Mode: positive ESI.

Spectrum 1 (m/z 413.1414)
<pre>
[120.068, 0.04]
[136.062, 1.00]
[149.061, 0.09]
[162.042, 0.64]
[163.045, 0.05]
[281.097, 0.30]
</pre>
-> Likely N6-Threonylcarbamoyladenosine, CC(O)C(NC(=O)Nc1ncnc2c1ncn2C1OC(CO)C(O)C1O)C(=O)O (C15H20N6O8, [M+H]+). Class: Purine nucleosides. (p = 0.75). Retention 2.3 min.
Structure candidates for C15H20N6O8 [M+H]+, most likely first: N6-Threonylcarbamoyladenosine, CC(O)C(NC(=O)Nc1ncnc2c1ncn2C1OC(CO)C(O)C1O)C(=O)O 75% | none of these 25%
Annotated peaks: 149.061: C9H9O2+

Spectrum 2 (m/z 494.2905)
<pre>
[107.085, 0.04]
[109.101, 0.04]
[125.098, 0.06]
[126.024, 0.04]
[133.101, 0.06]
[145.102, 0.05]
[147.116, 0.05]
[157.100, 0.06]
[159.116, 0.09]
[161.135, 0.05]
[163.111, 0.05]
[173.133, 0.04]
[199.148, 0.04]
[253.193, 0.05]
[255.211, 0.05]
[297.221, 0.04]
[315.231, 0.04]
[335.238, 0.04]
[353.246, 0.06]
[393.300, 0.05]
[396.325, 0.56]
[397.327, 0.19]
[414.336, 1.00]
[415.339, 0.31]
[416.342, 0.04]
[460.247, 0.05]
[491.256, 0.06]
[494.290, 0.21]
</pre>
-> Ion C27H44NO5S+, likely [M+H]+ of C27H43NO5S; structure open. A better scan would help confirm this. (p = 0.75). Retention 4.2 min.
Annotated peaks: 107.085: C8H11+ | 109.101: C8H13+ | 125.098: C8H13O+ | 133.101: C10H13+ | 145.102: C11H13+ | 147.116: C11H15+ | 157.100: C12H13+ | 159.116: C12H15+ | 161.135: C9H21S+ | 163.111: C11H15O+ | 173.133: C13H17+ | 199.148: C15H19+ | 253.193: C19H25+ | 255.211: C19H27+ | 297.221: C21H29O+ loss of C6H15NO4S | 315.231: C21H31O2+ loss of C6H13NO3S | 353.246: C24H33O2+ loss of C3H11NO3S | 393.300: C24H41O4+ loss of C3H3NOS | 396.325: C27H42NO+ loss of H2O4S | 414.336: C27H44NO2+ loss of SO3 | 460.247: C26H38NO4S+ loss of CH6O | 494.290: C27H44NO5S+ (precursor)

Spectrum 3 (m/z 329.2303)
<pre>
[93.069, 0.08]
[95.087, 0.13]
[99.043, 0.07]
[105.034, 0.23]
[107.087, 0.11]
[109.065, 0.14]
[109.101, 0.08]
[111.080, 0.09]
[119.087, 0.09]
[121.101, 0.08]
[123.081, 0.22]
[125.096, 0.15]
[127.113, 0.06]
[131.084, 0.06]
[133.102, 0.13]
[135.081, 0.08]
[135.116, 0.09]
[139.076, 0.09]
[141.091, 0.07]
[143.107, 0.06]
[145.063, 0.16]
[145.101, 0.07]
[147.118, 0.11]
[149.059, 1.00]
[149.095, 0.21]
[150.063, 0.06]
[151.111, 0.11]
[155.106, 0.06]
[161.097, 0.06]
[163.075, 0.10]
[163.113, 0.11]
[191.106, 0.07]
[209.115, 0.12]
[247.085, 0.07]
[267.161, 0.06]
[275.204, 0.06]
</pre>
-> Best ion formula, uncertain: C18H33O5+. Another ion of the same compound would help confirm this. (p = 0.67). Retention 4.2 min.
Annotated peaks: 93.069: C7H9+ | 95.087: C7H11+ | 99.043: C5H7O2+ | 105.034: C7H5O+ | 107.087: C8H11+ | 109.065: C7H9O+ | 109.101: C8H13+ | 111.080: C7H11O+ | 119.087: C9H11+ | 121.101: C9H13+ | 123.081: C8H11O+ | 125.096: C8H13O+ | 127.113: C8H15O+ | 133.102: C10H13+ loss of C8H20O5 | 135.081: C9H11O+ loss of C9H22O4 | 135.116: C10H15+ loss of C8H18O5 | 139.076: C8H11O2+ loss of C10H22O3 | 141.091: C8H13O2+ loss of C10H20O3 | 143.107: C8H15O2+ loss of C10H18O3 | 145.101: C11H13+ loss of C7H20O5 | 147.118: C11H15+ loss of C7H18O5 | 149.059: C9H9O2+ loss of C9H24O3 | 149.095: C10H13O+ loss of C8H20O4 | 151.111: C10H15O+ loss of C8H18O4 | 155.106: C9H15O2+ loss of C9H18O3 | 161.097: C11H13O+ loss of C7H20O4 | 163.075: C10H11O2+ loss of C8H22O3 | 163.113: C11H15O+ loss of C7H18O4 | 267.161: C15H23O4+ loss of C3H10O | 275.204: C18H27O2+ loss of 3 H2O

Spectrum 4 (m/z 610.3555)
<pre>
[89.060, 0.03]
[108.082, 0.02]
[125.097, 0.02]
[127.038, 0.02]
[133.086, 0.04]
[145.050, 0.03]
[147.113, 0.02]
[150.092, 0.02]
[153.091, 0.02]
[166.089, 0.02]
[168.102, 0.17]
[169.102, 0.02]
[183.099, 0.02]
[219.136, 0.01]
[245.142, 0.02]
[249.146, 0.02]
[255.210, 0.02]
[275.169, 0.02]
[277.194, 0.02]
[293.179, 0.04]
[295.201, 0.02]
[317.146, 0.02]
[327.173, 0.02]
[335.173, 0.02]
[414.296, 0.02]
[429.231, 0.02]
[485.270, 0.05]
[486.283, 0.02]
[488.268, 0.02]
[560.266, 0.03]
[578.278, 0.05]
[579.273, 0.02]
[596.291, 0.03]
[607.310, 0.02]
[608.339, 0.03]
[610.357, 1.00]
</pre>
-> Best ion formula, uncertain: C32H52NO10+. Another ion of the same compound would help confirm this. (p = 0.70). Retention 4.3 min.
Annotated peaks: 89.060: C4H9O2+ | 108.082: C7H10N+ | 125.097: C8H13O+ | 127.038: C6H7O3+ | 133.086: C6H13O3+ | 145.050: C6H9O4+ | 150.092: C9H12NO+ | 153.091: C9H13O2+ | 168.102: C9H14NO2+ | 219.136: C14H19O2+ | 249.146: C15H21O3+ | 255.210: C19H27+ | 277.194: C21H25+ | 317.146: C11H25O10+ | 327.173: C24H23O+ | 485.270: C25H41O9+ loss of C7H11NO | 610.357: C32H52NO10+ (precursor)

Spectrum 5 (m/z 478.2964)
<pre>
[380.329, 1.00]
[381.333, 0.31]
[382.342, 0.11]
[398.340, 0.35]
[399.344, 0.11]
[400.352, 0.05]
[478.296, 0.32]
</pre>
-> Best ion formula, uncertain: C27H44NO4S+. (p = 0.63). Retention 4.4 min.
Annotated peaks: 380.329: C27H42N+ loss of H2O4S | 398.340: C27H44NO+ loss of SO3 | 478.296: C27H44NO4S+ (precursor)

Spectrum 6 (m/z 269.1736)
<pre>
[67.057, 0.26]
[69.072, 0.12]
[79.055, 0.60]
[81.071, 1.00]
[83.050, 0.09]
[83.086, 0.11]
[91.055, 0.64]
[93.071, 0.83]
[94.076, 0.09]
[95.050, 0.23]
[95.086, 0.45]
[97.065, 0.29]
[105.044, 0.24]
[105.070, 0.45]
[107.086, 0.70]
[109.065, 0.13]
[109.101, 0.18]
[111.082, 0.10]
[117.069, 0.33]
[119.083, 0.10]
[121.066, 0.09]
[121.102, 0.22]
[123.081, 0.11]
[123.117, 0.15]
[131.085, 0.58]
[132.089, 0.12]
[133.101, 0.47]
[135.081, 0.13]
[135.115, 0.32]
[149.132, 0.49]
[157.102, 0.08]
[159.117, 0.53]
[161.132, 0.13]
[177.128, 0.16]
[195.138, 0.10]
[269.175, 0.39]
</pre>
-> Best ion formula, uncertain: C15H25O4+. A better scan would help confirm this. (p = 0.73). Retention 4.5 min.
Annotated peaks: 79.055: C6H7+ loss of C9H18O4 | 81.071: C6H9+ loss of C9H16O4 | 83.050: C5H7O+ loss of C10H18O3 | 83.086: C6H11+ loss of C9H14O4 | 91.055: C7H7+ loss of C8H18O4 | 93.071: C7H9+ loss of C8H16O4 | 95.050: C6H7O+ loss of C9H18O3 | 95.086: C7H11+ loss of C8H14O4 | 97.065: C6H9O+ loss of C9H16O3 | 105.070: C8H9+ loss of C7H16O4 | 107.086: C8H11+ loss of C7H14O4 | 109.065: C7H9O+ loss of C8H16O3 | 109.101: C8H13+ loss of C7H12O4 | 111.082: C7H11O+ loss of C8H14O3 | 117.069: C9H9+ loss of C6H16O4 | 121.066: C8H9O+ loss of C7H16O3 | 121.102: C9H13+ loss of C6H12O4 | 123.081: C8H11O+ loss of C7H14O3 | 123.117: C9H15+ loss of C6H10O4 | 131.085: C10H11+ loss of C5H14O4 | 133.101: C10H13+ loss of C5H12O4 | 135.081: C9H11O+ loss of C6H14O3 | 135.115: C10H15+ loss of C5H10O4 | 149.132: C11H17+ loss of C4H8O4 | 157.102: C12H13+ loss of C3H12O4 | 159.117: C12H15+ loss of C3H10O4 | 161.132: C12H17+ loss of C3H8O4 | 177.128: C12H17O+ loss of C3H8O3 | 195.138: C12H19O2+ loss of C3H6O2 | 269.175: C15H25O4+ (precursor)

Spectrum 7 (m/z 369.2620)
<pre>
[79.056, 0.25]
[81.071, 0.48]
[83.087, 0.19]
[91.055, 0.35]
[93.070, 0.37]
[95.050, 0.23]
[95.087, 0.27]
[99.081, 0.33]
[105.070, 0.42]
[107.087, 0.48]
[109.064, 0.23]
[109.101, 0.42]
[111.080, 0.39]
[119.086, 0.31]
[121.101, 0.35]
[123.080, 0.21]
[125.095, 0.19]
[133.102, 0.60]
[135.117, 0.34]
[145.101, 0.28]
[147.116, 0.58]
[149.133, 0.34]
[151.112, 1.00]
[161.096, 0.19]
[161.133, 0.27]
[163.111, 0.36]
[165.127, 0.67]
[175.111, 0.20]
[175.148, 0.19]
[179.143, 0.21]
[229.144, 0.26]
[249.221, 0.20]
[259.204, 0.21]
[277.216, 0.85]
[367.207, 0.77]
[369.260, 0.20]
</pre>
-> Ion C21H37O5+, likely [M+H]+ of C21H36O5; structure open. (p = 0.80). Retention 4.5 min.
Annotated peaks: 79.056: C6H7+ | 81.071: C6H9+ | 83.087: C6H11+ | 91.055: C7H7+ | 93.070: C7H9+ | 95.050: C6H7O+ | 95.087: C7H11+ | 99.081: C6H11O+ | 105.070: C8H9+ | 107.087: C8H11+ | 109.064: C7H9O+ | 109.101: C8H13+ | 111.080: C7H11O+ | 119.086: C9H11+ | 121.101: C9H13+ | 123.080: C8H11O+ | 125.095: C8H13O+ | 133.102: C10H13+ | 135.117: C10H15+ | 145.101: C11H13+ | 147.116: C11H15+ | 149.133: C11H17+ | 151.112: C10H15O+ | 161.096: C11H13O+ | 161.133: C12H17+ | 163.111: C11H15O+ | 165.127: C11H17O+ | 175.111: C12H15O+ loss of C9H22O4 | 175.148: C13H19+ loss of C8H18O5 | 179.143: C12H19O+ loss of C9H18O4 | 229.144: C12H21O4+ loss of C9H16O | 249.221: C17H29O+ loss of C4H8O4 | 259.204: C18H27O+ loss of C3H10O4 | 277.216: C18H29O2+ loss of C3H8O3 | 369.260: C21H37O5+ (precursor)

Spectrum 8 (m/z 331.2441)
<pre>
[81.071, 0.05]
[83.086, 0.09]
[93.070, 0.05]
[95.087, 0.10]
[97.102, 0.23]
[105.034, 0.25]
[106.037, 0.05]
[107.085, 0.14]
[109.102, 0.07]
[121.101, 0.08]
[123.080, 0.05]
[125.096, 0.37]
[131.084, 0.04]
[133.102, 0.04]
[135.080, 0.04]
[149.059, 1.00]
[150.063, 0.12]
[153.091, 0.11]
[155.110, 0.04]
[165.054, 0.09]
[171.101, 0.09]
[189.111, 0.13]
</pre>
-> Ion C18H35O5+, likely [M+H]+ of C18H34O5; structure open. A better scan would help confirm this. (p = 0.71). Retention 5.3 min.
Annotated peaks: 81.071: C6H9+ | 83.086: C6H11+ | 93.070: C7H9+ | 95.087: C7H11+ | 97.102: C7H13+ | 105.034: C7H5O+ | 107.085: C8H11+ | 109.102: C8H13+ | 121.101: C9H13+ | 123.080: C8H11O+ | 125.096: C8H13O+ | 133.102: C10H13+ loss of C8H22O5 | 135.080: C9H11O+ loss of C9H24O4 | 149.059: C9H9O2+ loss of C9H26O3 | 153.091: C9H13O2+ loss of C9H22O3 | 171.101: C9H15O3+ loss of C9H20O2 | 189.111: C9H17O4+ loss of C9H18O

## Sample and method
Organism or sample type: Homo sapiens
Acquired on: maXis
Preparation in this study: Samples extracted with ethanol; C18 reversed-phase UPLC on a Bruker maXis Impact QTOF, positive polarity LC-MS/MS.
Method: C18 RP-UPLC maXis Impact positive mode
Material: feces
Clinical group: healthy late preterm infant
Repository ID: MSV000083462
